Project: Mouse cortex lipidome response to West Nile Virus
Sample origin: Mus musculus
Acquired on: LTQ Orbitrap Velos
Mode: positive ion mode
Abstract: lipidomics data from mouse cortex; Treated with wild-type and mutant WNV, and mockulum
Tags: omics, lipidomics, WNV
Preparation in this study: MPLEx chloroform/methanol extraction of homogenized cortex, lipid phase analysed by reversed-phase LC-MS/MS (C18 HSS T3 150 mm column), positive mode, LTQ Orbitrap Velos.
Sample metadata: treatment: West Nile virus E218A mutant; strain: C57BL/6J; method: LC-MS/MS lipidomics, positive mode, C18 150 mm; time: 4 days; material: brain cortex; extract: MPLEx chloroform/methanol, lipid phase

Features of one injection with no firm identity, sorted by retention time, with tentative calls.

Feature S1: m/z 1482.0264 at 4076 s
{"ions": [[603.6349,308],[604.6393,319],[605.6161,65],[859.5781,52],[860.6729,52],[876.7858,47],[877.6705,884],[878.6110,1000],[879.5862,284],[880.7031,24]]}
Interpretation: Ion formula probably C81H150NaO17P2+. The selected precursor is its M+2 isotope peak.

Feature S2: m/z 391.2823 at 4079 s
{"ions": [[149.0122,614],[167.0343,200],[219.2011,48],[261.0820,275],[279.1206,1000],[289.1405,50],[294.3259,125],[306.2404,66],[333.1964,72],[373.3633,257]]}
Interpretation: Ion formula probably C24H39O4+. Much of the strong signal is not assigned to this ion.

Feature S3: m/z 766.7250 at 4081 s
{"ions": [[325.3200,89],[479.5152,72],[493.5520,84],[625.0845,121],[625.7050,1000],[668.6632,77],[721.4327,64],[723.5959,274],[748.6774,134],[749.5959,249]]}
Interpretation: Ion formula probably C48H96NO5+.

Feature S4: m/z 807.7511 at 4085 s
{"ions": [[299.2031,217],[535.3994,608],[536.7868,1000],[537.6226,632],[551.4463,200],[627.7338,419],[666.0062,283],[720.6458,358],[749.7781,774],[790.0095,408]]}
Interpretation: Ion formula probably C50H99N2O5+.

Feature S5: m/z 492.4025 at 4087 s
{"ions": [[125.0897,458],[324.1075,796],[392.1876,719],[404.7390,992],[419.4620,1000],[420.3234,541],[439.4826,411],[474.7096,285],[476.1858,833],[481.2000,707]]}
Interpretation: Ion formula probably C30H54NO4+. This scan alone may not settle the call.

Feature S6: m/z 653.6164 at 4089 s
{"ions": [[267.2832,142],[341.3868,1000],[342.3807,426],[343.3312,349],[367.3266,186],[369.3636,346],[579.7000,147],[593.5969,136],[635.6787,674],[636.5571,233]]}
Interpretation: Losses from the precursor: C2H4O2 to 593.5969. Ion formula probably C40H81N2O4+.

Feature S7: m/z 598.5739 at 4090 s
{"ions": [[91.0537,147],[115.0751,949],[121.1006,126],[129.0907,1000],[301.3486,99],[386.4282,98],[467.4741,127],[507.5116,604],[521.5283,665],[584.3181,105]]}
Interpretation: Losses from the precursor: C3H9NO2 to 507.5116. Ion formula probably C37H76NO4+. Confidence 0.72.

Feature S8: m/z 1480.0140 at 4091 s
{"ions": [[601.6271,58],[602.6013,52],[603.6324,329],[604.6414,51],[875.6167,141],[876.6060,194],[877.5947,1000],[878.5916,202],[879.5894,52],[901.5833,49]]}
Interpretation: Ion formula probably C81H150NaO17P2+. This scan alone may not settle the call. Much of the strong signal is not assigned to this ion.

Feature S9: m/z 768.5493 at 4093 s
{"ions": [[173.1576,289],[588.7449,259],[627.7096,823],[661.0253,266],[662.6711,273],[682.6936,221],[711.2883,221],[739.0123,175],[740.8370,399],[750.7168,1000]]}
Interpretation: Ion formula probably C43H79NO8P+. This scan alone may not settle the call.

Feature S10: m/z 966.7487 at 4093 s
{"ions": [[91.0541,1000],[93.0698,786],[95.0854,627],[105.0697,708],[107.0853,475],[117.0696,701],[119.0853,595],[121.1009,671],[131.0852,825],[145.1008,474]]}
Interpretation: Ion formula probably C63H100NO6+.

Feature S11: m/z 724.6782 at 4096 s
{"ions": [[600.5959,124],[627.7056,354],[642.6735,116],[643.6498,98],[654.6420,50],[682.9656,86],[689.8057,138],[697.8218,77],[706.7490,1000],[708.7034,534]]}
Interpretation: Ion formula probably C45H90NO5+. This scan alone may not settle the call. Much of the strong signal is not assigned to this ion.

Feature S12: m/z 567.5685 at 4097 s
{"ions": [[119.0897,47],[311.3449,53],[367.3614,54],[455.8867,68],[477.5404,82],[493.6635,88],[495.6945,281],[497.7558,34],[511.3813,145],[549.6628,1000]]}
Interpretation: Likely inorganic or metal-containing ion. Confidence 0.65.

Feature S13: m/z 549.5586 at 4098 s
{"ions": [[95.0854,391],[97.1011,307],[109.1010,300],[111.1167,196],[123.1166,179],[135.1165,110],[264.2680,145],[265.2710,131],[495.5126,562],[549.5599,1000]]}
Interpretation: Ion formula probably C37H73O2+. This scan alone may not settle the call. Confidence 0.76.

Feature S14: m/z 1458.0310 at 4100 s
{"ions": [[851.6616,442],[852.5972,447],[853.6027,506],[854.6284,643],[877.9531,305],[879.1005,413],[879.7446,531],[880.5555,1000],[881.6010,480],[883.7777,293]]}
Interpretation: Ion formula probably C81H151O17P2+. This ion alone may not settle the call. Much of the strong signal is not assigned to this ion.

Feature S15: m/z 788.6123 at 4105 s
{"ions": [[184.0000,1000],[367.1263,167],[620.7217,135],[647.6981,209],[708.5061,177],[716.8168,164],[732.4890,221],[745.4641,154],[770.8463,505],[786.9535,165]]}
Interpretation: A weak lead: PC 36:1, C44H86NO8P, [M+H]+.

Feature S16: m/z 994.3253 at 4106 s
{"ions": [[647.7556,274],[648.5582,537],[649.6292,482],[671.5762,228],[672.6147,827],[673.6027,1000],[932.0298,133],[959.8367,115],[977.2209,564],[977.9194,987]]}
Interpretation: Likely siloxane background ion. This scan alone may not settle the call. Confidence 0.93.

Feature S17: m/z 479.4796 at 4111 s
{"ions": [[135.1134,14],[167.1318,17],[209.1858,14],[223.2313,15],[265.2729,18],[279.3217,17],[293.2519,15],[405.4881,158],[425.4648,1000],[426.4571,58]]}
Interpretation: Ion formula probably C32H63O2+. This scan alone may not settle the call. Much of the strong signal is not assigned to this ion.

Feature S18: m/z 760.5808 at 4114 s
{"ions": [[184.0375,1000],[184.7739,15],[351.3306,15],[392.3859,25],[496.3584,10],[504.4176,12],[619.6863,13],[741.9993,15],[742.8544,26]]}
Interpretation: A weak lead: PC 34:1, C42H82NO8P, [M+H]+. This scan alone may not settle the call. Confidence 0.68.

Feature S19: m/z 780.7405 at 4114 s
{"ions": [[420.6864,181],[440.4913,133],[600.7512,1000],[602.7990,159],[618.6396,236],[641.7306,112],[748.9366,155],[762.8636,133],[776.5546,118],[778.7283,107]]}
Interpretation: Ion formula probably C49H98NO5+.

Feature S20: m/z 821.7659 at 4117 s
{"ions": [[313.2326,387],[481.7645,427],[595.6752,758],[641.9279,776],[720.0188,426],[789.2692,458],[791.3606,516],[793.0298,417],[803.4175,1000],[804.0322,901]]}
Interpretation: Ion formula probably C51H101N2O5+. This ion alone may not settle the call.

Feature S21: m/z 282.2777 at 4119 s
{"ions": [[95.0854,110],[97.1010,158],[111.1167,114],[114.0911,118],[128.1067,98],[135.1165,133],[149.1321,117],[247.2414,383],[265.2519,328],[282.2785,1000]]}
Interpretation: Losses from the precursor: NH3 to 265.2519, H2O + NH3 to 247.2414. A weak lead: FA 18:1 amide, C18H35NO, [M+H]+. Confidence 0.53.

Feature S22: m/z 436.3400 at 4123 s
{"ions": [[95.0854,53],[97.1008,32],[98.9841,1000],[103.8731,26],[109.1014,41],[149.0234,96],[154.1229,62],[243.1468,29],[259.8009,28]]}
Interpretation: Ion formula probably C26H46NO4+. This scan alone may not settle the call. Much of the strong signal is not assigned to this ion.

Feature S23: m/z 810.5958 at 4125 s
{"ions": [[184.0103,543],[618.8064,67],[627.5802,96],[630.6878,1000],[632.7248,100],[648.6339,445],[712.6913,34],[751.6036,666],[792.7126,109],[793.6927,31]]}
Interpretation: Ion formula probably C46H85NO8P+.

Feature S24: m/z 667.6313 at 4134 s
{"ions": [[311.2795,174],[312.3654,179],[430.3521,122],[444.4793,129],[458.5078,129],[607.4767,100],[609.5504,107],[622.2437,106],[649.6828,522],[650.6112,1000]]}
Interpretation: The ion is C41H83N2O4+. This scan alone may not settle the call.

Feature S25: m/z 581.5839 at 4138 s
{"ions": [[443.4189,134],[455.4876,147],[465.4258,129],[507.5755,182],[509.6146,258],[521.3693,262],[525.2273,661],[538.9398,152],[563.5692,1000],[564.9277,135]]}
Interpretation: Ion formula probably C38H77O3+. This scan alone may not settle the call.

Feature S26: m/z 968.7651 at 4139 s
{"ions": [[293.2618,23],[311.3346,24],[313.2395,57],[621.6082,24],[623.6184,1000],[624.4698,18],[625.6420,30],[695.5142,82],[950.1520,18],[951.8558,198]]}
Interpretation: Ion formula probably C63H102NO6+. Confidence 0.72.

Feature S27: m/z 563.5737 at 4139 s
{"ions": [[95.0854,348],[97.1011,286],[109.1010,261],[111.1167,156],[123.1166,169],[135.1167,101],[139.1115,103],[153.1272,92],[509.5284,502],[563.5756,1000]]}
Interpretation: Ion formula probably C38H75O2+. This ion alone may not settle the call. Confidence 0.62.

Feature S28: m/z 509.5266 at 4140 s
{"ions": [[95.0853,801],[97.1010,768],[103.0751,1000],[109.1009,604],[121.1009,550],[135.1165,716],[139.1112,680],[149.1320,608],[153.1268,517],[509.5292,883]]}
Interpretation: Tentatively Methyl Tritriacontanoate, CCCCCCCCCCCCCCCCCCCCCCCCCCCCCCCCC(=O)OC or a related isomer (C34H68O2, [M+H]+). Confidence 0.51.
Chance of each structure for C34H68O2 [M+H]+: Methyl Tritriacontanoate, CCCCCCCCCCCCCCCCCCCCCCCCCCCCCCCCC(=O)OC, p=0.14; decyl tetracosanoate, CCCCCCCCCCCCCCCCCCCCCCCC(=O)OCCCCCCCCCC, p=0.08; octyl hexacosanoate, CCCCCCCCCCCCCCCCCCCCCCCCCC(=O)OCCCCCCCC, p=0.06; other, p=0.72

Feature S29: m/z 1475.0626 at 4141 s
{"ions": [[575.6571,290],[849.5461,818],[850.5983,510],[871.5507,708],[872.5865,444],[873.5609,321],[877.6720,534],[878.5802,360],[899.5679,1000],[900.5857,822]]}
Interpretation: Ion formula probably C81H154NO17P2+. Much of the strong signal is not assigned to this ion.

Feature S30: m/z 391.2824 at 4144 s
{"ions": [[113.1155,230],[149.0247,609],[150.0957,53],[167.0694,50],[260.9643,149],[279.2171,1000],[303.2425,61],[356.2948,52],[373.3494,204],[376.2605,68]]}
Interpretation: Ion formula probably C24H39O4+. This scan alone may not settle the call. Much of the strong signal is not assigned to this ion.
